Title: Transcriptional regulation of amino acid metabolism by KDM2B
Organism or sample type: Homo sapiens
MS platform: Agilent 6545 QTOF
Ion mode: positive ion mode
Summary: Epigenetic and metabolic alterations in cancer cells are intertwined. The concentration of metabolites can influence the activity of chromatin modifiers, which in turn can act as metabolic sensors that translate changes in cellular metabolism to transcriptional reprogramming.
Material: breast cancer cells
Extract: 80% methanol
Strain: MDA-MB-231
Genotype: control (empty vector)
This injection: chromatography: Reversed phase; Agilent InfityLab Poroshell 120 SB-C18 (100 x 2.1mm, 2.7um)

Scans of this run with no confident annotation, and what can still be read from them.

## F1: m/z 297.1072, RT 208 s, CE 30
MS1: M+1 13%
85.0400 (265) C3H5N2O+; 88.0403 (366) C3H6NO2+; 136.0757 (516) C8H10NO+; 147.0434 (51); 165.0544 (663) C9H9O3+; 182.0822 (1000) C9H12NO3+; 191.0809 (127); 206.0792 (59); 216.0660 (369) C12H10NO3+ (loss of CH7NO3); 233.0934 (127) C12H13N2O3+ (loss of CH2O2 + H2O); 234.0753 (68); 237.0864 (253); 251.1022 (435); 262.0727 (167) C13H12NO5+ (loss of H2O + NH3)
Which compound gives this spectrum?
Likely Aspartyltyrosine, NC(CC(=O)O)C(=O)NC(Cc1ccc(O)cc1)C(=O)O or a close isomer (C13H16N2O6, [M+H]+).
Chance of each structure for C13H16N2O6 [M+H]+: Aspartyltyrosine, NC(CC(=O)O)C(=O)NC(Cc1ccc(O)cc1)C(=O)O (71%); NC(CC(=O)NC(Cc1ccc(O)cc1)C(=O)O)C(=O)O (4%); something else (25%)

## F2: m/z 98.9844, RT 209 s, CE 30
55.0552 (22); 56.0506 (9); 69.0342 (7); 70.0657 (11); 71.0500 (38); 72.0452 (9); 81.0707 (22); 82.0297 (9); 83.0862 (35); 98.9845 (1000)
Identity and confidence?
No confident formula. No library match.

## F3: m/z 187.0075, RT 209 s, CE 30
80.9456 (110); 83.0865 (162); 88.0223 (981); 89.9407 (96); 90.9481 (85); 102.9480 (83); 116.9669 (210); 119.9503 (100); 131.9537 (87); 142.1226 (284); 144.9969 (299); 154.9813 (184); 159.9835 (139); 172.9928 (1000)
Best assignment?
No confident formula. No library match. The spectrum may be mixed.

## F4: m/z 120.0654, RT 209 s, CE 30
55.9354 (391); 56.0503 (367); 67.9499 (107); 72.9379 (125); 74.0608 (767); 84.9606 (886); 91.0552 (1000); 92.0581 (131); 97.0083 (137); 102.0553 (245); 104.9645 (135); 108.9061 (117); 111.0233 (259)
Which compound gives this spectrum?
[M+H]+ of C4H9NO3, probably threonine, CC(O)C(N)C(=O)O. Much of the strong signal is not assigned to this ion.

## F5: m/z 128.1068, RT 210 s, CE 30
55.0552 (294) C4H7+ (loss of C3H7NO); 74.9889 (224); 82.0657 (1000) C5H8N+ (loss of C2H6O); 83.0862 (640) C6H11+ (loss of CH3NO); 100.0760 (483) C5H10NO+ (loss of C2H4)
Which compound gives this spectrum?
Ion C7H14NO+, likely [M+H]+ of C7H13NO; structure open.
Chance of each structure for C7H13NO [M+H]+: N-Cyclohexylformamide, O=CNC1CCCCC1 (11%); something else (89%)

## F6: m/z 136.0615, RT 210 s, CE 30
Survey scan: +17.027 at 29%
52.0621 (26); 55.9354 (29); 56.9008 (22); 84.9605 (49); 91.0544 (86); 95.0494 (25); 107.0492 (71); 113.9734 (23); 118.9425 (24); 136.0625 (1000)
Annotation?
Best ion formula, uncertain: C5H6N5+. May be an in-source fragment.

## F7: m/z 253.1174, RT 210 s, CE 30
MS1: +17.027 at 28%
57.0709 (49) C4H9+; 71.0863 (44) C5H11+; 98.9848 (64); 106.0509 (23); 120.0812 (1000) C8H10N+; 121.0847 (28); 150.0378 (50); 195.1118 (49); 197.1175 (35)
What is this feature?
Tentatively H-Phe-Ser-OH, NC(Cc1ccccc1)C(=O)NC(CO)C(=O)O or a related isomer (C12H16N2O4, [M+H]+). Class: Carboxylic acids and derivatives. A better scan would help confirm this.
Chance of each structure for C12H16N2O4 [M+H]+: H-Phe-Ser-OH, NC(Cc1ccccc1)C(=O)NC(CO)C(=O)O (56%); something else (44%)

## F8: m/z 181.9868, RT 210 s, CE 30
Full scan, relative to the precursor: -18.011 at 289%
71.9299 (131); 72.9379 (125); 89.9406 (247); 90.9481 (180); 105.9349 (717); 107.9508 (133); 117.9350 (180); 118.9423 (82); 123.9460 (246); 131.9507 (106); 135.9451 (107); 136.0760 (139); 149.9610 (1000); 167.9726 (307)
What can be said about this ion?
Reads as inorganic or metal-containing ion.

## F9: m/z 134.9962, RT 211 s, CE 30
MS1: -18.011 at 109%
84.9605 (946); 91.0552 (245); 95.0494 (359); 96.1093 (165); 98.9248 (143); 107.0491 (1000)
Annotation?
No confident formula. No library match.

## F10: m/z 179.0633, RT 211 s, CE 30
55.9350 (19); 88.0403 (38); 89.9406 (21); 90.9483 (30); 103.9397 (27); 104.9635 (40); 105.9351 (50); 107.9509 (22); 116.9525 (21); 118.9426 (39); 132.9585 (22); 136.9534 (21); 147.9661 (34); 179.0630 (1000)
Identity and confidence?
Reads as inorganic or metal-containing ion.

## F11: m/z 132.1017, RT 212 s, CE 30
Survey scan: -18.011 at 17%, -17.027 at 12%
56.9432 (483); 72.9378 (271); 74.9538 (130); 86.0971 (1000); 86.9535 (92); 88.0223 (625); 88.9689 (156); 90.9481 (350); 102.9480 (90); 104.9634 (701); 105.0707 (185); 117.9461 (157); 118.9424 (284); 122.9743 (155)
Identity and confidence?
The ion is C6H14NO2+. Much of the strong signal is not assigned to this ion.

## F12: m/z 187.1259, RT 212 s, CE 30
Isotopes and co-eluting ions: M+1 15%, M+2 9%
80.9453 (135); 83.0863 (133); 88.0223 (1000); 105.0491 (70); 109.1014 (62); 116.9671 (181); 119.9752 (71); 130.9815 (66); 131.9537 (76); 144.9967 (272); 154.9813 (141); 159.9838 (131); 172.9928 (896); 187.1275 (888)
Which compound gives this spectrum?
Ion C9H19N2S+, likely [M+H]+ of C9H18N2S; structure open.

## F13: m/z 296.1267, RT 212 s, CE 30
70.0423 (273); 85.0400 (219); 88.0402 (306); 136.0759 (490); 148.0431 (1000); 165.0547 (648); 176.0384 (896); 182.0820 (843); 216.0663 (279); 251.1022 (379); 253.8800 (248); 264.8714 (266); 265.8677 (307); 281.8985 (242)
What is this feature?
Fragments with one fitting formula: 136.0759 C8H10NO+, 85.0400 C3H5N2O+. Tentative formulas, best first: C10H22N3O5S+ (score 0.19, explains 42%). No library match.

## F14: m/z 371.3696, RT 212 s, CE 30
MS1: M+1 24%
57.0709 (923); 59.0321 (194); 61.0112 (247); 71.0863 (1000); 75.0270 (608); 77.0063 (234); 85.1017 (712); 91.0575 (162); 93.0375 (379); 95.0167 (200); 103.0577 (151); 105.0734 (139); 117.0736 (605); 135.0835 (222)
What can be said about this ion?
Fragments with one fitting formula: 85.1017 C6H13+. No confident formula. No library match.

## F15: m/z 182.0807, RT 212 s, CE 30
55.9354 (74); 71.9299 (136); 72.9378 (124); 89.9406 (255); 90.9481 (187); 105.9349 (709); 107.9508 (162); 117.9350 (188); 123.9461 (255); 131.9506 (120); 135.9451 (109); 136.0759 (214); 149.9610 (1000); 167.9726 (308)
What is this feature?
Ion C9H12NO3+, likely [M+H]+ of C9H11NO3; structure open. Much of the strong signal is not assigned to this ion.

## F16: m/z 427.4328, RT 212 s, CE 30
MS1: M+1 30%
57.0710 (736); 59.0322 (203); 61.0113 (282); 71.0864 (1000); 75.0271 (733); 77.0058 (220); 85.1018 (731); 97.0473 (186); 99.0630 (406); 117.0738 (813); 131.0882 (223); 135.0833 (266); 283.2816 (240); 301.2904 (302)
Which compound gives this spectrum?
Fragments with one fitting formula: 85.1018 C6H13+. No confident formula. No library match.

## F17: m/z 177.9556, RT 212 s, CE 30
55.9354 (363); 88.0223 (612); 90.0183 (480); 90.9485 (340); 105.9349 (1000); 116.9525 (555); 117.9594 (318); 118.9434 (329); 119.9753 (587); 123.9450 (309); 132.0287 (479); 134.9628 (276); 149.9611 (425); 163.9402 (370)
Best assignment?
Reads as inorganic or metal-containing ion.

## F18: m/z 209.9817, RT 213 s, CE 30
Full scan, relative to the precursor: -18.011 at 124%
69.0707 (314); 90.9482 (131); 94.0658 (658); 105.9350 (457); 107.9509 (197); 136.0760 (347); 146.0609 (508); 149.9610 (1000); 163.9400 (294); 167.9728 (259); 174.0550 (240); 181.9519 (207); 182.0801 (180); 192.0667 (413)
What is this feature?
Probably not a sample metabolite as such: iron adduct ion, FeC5H9NO3Na+.

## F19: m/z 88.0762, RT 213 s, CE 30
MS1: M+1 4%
56.0502 (7); 69.0708 (15); 70.0657 (238) C4H8N+ (loss of H2O); 72.0452 (6); 72.9988 (21); 88.0763 (1000) C4H10NO+ precursor
What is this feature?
The ion is C4H10NO+.
Chance of each structure: Diethanolamine, OCCNCCO as [M+H-H2O]+ (28%); 1,2-dimethylaziridin-2-ol, CN1CC1(C)O as [M+H]+ (5%); 2-(1-Aziridinyl)ethanol, OCCN1CC1 as [M+H]+ (4%); something else (63%)

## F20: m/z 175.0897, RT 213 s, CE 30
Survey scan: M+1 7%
69.0707 (25); 76.0224 (119) C2H6NS+ (loss of C5H9NO); 88.0222 (1000) C3H6NS+ (loss of C4H9NO); 114.9571 (89); 115.9643 (47); 116.9718 (33); 117.9800 (72); 130.0326 (886) C5H8NOS+ (loss of C2H7N); 131.0355 (22); 132.9674 (35); 148.0428 (28); 161.0090 (49); 161.9692 (27); 175.0898 (118) C7H15N2OS+ precursor
What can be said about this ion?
Ion C7H15N2OS+, likely [M+H]+ of C7H14N2OS; structure open.
Chance of each structure for C7H14N2OS [M+H]+: N,N-dimethylmorpholine-4-carbothioamide, CN(C)C(=S)N1CCOCC1 (37%); something else (63%)

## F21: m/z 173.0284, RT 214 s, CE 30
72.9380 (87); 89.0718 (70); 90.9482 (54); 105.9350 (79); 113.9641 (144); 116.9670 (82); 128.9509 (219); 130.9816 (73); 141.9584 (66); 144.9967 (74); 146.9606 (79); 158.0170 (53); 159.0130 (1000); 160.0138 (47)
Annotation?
Reads as inorganic or metal-containing ion.

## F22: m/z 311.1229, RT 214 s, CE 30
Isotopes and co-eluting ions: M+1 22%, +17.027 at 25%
70.0657 (226) C4H8N+; 84.0447 (289) C4H6NO+; 98.0608 (63) C5H8NO+; 102.0553 (107) C4H8NO2+; 116.0711 (71) C5H10NO2+; 126.0550 (93) C6H8NO2+; 136.0760 (576) C8H10NO+; 165.0546 (252) C9H9O3+; 182.0824 (1000) C9H12NO3+; 213.1234 (594) C10H17N2O3+ (loss of C4H2O3); 214.1274 (106); 247.1087 (891) C13H15N2O3+ (loss of CH2O2 + H2O); 248.1101 (74); 293.1127 (118)
Which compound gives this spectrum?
Likely alpha-Glutamyl-Tyrosine, NC(CCC(=O)O)C(=O)NC(Cc1ccc(O)cc1)C(=O)O or a close isomer (C14H18N2O6, [M+H]+).
Chance of each structure for C14H18N2O6 [M+H]+: alpha-Glutamyl-Tyrosine, NC(CCC(=O)O)C(=O)NC(Cc1ccc(O)cc1)C(=O)O (73%); something else (27%)

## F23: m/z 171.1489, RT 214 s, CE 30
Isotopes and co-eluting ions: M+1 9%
69.0707 (9); 71.0743 (9); 72.0452 (186) C3H6NO+ (loss of C6H13N); 83.0861 (39) C6H11+ (loss of C3H8N2O); 89.0716 (443) C3H9N2O+ (loss of C6H10); 92.0497 (16); 93.0580 (16); 111.0810 (10); 157.0179 (36); 158.0166 (18); 171.1493 (1000) C9H19N2O+ precursor
What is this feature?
[M+H]+ of C9H18N2O; best candidate, uncertain: 3-Cyclohexyl-1,1-dimethylurea, CN(C)C(=O)NC1CCCCC1.
Chance of each structure for C9H18N2O [M+H]+: 3-Cyclohexyl-1,1-dimethylurea, CN(C)C(=O)NC1CCCCC1 (65%); something else (35%)

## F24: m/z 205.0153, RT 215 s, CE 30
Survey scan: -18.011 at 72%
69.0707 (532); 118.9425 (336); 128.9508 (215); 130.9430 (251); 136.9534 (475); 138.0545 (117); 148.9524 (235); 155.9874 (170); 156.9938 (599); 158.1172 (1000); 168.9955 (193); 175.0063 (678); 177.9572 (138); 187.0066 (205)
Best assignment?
Losses from the precursor: H2O to 187.0066, CH2O to 175.0063, 2 H2O to 168.9955, C5H8 to 136.9534. No confident formula. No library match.

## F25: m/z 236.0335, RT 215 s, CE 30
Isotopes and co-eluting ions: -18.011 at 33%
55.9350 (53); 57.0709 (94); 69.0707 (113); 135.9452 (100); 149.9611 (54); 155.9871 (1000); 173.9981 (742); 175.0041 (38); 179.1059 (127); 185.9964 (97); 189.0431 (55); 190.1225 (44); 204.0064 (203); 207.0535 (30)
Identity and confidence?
Probably not a sample metabolite as such: iron adduct ion, FeC8H15NO2Na+.

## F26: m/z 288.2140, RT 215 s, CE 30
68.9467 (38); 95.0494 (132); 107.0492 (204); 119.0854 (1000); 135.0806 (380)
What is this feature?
No confident formula. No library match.

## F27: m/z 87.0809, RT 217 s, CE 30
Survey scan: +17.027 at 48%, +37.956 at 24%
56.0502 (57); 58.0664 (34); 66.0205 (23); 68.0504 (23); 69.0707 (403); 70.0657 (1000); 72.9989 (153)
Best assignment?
Losses from the precursor: H2O to 69.0707. No confident formula. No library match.

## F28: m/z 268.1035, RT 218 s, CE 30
57.0709 (50) C4H9+; 69.0707 (61) C5H9+; 71.0863 (30); 81.0707 (66) C6H9+; 83.0862 (57) C6H11+; 95.0864 (108) C7H11+; 97.1017 (55) C7H13+; 109.1014 (70); 136.0624 (1000) C5H6N5+; 209.8335 (22); 215.9639 (22); 251.0268 (56); 253.8800 (58); 268.1019 (50) C10H14N5O4+ precursor
Annotation?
Likely Adenosine, Nc1ncnc2c1ncn2C1OC(CO)C(O)C1O or a close isomer (C10H13N5O4, [M+H]+).
Chance of each structure for C10H13N5O4 [M+H]+: Adenosine, Nc1ncnc2c1ncn2C1OC(CO)C(O)C1O (40%); something else (60%)

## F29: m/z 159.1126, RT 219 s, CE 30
70.0295 (30); 72.0452 (1000) C3H6NO+ (loss of C4H9NO); 72.9378 (43); 90.9480 (22); 95.0866 (23); 113.0600 (26); 114.0553 (451) C5H8NO2+ (loss of C2H7N); 130.9815 (40); 131.9732 (21); 141.9588 (27); 144.9983 (54); 159.1119 (259) C7H15N2O2+ precursor
Identity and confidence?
Tentatively N,N-dimethylmorpholine-4-carboxamide, CN(C)C(=O)N1CCOCC1 or a related isomer (C7H14N2O2, [M+H]+).
Chance of each structure for C7H14N2O2 [M+H]+: N,N-dimethylmorpholine-4-carboxamide, CN(C)C(=O)N1CCOCC1 (40%); something else (60%)
